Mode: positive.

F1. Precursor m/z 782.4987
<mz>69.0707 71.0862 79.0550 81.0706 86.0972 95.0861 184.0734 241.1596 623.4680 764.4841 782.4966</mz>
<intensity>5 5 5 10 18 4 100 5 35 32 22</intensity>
Tentatively the lipid PS 36:5 (C42H72NO10P, [M+H]+). Retention time: 873 s.
Assigned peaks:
- m/z 69.0707 C5H9+
- m/z 71.0862 C5H11+
- m/z 79.0550 C6H7+
- m/z 81.0706 C6H9+
- m/z 86.0972 C5H12N+
- m/z 95.0861 C7H11+
- m/z 241.1596 C17H21O+
- m/z 782.4966 C42H73NO10P+ precursor

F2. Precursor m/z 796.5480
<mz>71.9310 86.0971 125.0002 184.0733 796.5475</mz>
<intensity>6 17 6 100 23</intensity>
Ion C44H79NO9P+, likely [M+H]+ of C44H78NO9P; structure open. Class: Glycerophospholipids. Retention time: 873 s.
Assigned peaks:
- m/z 86.0971 C5H12N+
- m/z 125.0002 C2H6O4P+
- m/z 796.5475 C44H79NO9P+ precursor

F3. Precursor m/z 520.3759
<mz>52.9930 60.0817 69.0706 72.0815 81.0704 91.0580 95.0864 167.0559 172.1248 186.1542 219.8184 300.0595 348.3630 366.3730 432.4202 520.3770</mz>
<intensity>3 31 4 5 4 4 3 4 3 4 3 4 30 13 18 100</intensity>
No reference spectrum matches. No formula scored well. Fragments with one fitting formula: 95.0864 C7H11+, 81.0704 C6H9+, 72.0815 C4H10N+, 69.0706 C5H9+, 60.0817 C3H10N+. Retention time: 874 s.

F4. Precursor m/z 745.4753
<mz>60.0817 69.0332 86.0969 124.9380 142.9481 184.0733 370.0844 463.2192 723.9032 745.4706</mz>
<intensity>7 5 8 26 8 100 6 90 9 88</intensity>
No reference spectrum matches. No formula scored well. Fragments with one fitting formula: 86.0969 C5H12N+, 60.0817 C3H10N+. Retention time: 874 s.

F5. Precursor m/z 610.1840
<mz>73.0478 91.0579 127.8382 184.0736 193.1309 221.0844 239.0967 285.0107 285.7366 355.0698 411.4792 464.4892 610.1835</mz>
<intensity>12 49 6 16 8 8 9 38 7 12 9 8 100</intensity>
Reads as siloxane background ion. A better scan would help confirm this. Retention time: 874 s.

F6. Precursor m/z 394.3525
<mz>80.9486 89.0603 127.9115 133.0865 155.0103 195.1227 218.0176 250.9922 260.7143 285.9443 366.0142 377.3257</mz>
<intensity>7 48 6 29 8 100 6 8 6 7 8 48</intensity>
Tentative composition C21H48NO5+. The call may need more than this one scan. Retention time: 875 s.
Ranked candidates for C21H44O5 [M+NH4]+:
- 0.10 2-[2-[2-(2-tridecoxyethoxy)ethoxy]ethoxy]ethanol, CCCCCCCCCCCCCOCCOCCOCCOCCO
- 0.90 none of these
Assigned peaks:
- m/z 195.1227 C8H19O5+ (C13H29N lost)

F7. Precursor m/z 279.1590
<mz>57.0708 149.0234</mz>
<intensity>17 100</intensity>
Tentatively Dibutyl phthalate, CCCCOC(=O)c1ccccc1C(=O)OCCCC or a related isomer (C16H22O4, [M+H]+). Class: Benzene and substituted derivatives. Retention time: 876 s.
Ranked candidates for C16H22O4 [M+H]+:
- 0.55 Dibutyl phthalate, CCCCOC(=O)c1ccccc1C(=O)OCCCC
- 0.11 Diisobutyl phthalate, CC(C)COC(=O)c1ccccc1C(=O)OCC(C)C
- 0.34 none of these
Assigned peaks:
- m/z 57.0708 C4H9+
- m/z 149.0234 C8H5O3+ (C8H18O lost)

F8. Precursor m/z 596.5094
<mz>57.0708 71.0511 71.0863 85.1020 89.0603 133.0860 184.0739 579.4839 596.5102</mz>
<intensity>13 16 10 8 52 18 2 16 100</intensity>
Tentatively CCCCCCCCCCCCCCCCCCOCCOCCOCCOCCOCCOCCOCCO or a related isomer (C32H66O8, [M+NH4]+). Class: Organooxygen compounds. Retention time: 876 s.
Ranked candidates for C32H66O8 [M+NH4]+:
- 0.56 CCCCCCCCCCCCCCCCCCOCCOCCOCCOCCOCCOCCOCCO
- 0.44 none of these
Assigned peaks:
- m/z 57.0708 C4H9+
- m/z 71.0863 C5H11+
- m/z 85.1020 C6H13+
- m/z 579.4839 C32H67O8+ (NH3 lost)
- m/z 596.5102 C32H70NO8+ precursor

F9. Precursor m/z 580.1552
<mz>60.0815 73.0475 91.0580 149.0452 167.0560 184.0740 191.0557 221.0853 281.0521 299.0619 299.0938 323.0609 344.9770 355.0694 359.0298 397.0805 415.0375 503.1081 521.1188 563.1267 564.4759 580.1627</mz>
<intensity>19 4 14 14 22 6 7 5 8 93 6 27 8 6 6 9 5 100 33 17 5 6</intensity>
Reads as siloxane background ion. Retention time: 876 s.

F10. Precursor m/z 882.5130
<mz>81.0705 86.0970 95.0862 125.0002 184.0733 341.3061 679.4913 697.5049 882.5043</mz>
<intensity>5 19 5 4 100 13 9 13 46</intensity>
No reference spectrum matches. No formula scored well. Fragments with one fitting formula: 95.0862 C7H11+, 86.0970 C5H12N+, 81.0705 C6H9+. Retention time: 876 s.

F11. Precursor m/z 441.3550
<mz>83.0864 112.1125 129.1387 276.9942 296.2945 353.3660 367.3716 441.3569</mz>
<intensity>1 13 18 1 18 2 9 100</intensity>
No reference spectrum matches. No formula scored well. Fragments with one fitting formula: 129.1387 C7H17N2+, 112.1125 C7H14N+, 83.0864 C6H11+. Retention time: 877 s.

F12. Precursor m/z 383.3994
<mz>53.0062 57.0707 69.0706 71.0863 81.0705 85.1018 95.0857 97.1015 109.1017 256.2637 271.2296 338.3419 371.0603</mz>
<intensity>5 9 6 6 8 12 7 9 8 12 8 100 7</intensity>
Tentatively 4-(dimethylamino)-N-octadecylbutanamide, CCCCCCCCCCCCCCCCCCNC(=O)CCCN(C)C or a related isomer (C24H50N2O, [M+H]+). Class: Fatty Acyls. Retention time: 877 s.
Assigned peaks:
- m/z 57.0707 C4H9+
- m/z 69.0706 C5H9+
- m/z 71.0863 C5H11+
- m/z 81.0705 C6H9+
- m/z 85.1018 C6H13+
- m/z 95.0857 C7H11+
- m/z 97.1015 C7H13+
- m/z 109.1017 C8H13+
- m/z 256.2637 C16H34NO+ (C8H17N lost)
- m/z 338.3419 C22H44NO+ (C2H7N lost)

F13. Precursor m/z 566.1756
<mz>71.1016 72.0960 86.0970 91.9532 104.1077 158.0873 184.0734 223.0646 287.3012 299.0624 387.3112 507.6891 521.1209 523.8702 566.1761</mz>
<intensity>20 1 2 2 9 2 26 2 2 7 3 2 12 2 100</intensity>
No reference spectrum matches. No formula scored well. Mass differences fit C2H7N to 521.1209. Fragments with one fitting formula: 104.1077 C5H14NO+, 86.0970 C5H12N+. Often a marker: 104.1077 (choline); isomers are possible. Retention time: 877 s.

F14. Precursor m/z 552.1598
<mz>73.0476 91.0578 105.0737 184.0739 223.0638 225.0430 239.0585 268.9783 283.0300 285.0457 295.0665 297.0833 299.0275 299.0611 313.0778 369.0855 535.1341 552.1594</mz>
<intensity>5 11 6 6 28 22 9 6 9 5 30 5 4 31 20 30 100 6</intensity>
Reads as siloxane background ion. Retention time: 878 s.

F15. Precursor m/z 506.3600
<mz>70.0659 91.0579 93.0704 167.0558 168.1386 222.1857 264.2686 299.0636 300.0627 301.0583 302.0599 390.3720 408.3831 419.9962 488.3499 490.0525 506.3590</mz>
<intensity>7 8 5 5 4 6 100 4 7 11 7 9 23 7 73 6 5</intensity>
Likely the lipid CerP 26:1;O2 (C26H52NO6P, [M+H]+). Retention time: 878 s.
Assigned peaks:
- m/z 70.0659 C4H8N+
- m/z 93.0704 C7H9+
- m/z 168.1386 C10H18NO+
- m/z 222.1857 C14H24NO+
- m/z 264.2686 C18H34N+
- m/z 488.3499 C26H51NO5P+ (H2O lost)
- m/z 506.3590 C26H53NO6P+ precursor

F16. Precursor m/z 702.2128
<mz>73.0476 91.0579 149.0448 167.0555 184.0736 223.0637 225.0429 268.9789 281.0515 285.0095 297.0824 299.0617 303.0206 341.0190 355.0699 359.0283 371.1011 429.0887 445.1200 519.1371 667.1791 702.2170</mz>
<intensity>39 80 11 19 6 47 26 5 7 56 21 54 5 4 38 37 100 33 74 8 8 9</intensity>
Reads as siloxane background ion. Retention time: 878 s.

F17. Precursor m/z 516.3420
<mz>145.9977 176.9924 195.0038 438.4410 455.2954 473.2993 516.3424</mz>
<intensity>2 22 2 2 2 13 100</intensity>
Likely the lipid LPE O-20:1 (C25H52NO6P, [M+Na]+). Retention time: 879 s.
Assigned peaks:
- m/z 145.9977 C2H6NNaO3P+
- m/z 176.9924 C3H7NaO5P+
- m/z 195.0038 C3H9NaO6P+
- m/z 516.3424 C25H52NNaO6P+ precursor

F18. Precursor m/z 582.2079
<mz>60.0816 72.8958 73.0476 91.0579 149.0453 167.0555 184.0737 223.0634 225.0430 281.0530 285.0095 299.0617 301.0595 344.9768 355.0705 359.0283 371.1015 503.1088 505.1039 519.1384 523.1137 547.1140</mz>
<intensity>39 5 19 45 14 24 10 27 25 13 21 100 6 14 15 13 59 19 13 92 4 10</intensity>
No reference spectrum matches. No formula scored well. Fragments with one fitting formula: 149.0453 C5H9O5+, 60.0816 C3H10N+. Retention time: 880 s.

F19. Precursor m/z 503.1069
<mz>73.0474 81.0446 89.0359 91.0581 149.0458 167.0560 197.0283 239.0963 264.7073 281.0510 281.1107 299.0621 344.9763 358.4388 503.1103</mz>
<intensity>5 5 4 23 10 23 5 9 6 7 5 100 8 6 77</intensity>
Reads as siloxane background ion. Retention time: 880 s.

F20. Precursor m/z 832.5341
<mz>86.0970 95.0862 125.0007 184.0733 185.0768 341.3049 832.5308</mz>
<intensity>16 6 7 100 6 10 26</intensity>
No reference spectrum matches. No formula scored well. Fragments with one fitting formula: 95.0862 C7H11+, 86.0970 C5H12N+. Retention time: 881 s.

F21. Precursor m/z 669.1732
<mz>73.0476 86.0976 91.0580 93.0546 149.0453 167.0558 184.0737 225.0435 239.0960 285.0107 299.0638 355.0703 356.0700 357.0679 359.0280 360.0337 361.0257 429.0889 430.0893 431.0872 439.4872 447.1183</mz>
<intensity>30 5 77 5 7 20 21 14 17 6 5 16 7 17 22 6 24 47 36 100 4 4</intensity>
Reads as siloxane background ion. Retention time: 881 s.

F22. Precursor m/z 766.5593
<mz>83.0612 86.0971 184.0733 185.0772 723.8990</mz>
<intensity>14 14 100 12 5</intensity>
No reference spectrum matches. No formula scored well. Fragments with one fitting formula: 86.0971 C5H12N+, 83.0612 C4H7N2+. Retention time: 881 s.

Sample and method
Source: Mus musculus
Instrument: Q Exactive
Material: whole brain
Genotype: wild type
Method: reverse phase LC, Q Exactive, positive mode
Extract: chloroform lipid extract, 3x diluted
Data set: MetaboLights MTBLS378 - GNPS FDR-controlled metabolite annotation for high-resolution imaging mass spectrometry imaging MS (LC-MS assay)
Keywords: GNPS Metabolomics MetaboLights
